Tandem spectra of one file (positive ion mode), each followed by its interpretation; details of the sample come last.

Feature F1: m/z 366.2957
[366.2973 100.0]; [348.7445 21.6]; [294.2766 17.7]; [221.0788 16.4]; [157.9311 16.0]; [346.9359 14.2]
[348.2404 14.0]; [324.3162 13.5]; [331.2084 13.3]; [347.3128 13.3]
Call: Best ion formula, uncertain: C20H41NNaO3+. This ion alone may not settle the call. It comes off at 6.8 min.

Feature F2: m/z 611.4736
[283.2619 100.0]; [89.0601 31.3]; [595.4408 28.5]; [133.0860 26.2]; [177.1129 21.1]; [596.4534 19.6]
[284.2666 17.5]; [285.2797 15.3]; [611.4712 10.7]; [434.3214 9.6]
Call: Best ion formula, uncertain: C32H67O10+. Confidence 0.56. It comes off at 7.3 min.
Chance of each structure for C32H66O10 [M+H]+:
CCCCCCCCCCCCCCOCCOCCOCCOCCOCCOCCOCCOCCOCCO (0.32)
not listed (0.68)

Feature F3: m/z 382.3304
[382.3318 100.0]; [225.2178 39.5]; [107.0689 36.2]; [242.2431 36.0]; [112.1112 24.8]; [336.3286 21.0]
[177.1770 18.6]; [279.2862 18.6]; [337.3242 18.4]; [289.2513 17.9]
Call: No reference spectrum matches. No formula scored well. Small ions: 112.1112 C7H14N+, 107.0689 C4H11O3+. It comes off at 6.9 min.

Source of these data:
Organism or sample type: Homo sapiens
Acquired on: maXis
Study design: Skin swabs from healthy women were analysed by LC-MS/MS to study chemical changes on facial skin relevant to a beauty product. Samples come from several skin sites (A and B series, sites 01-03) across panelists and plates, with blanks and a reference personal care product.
Material: facial skin swab
Clinical group: healthy
Extract: ethanol-water 1:1
Method: C18 reverse phase, ESI positive, maXis
Data set: Shiseido skin samples
Repository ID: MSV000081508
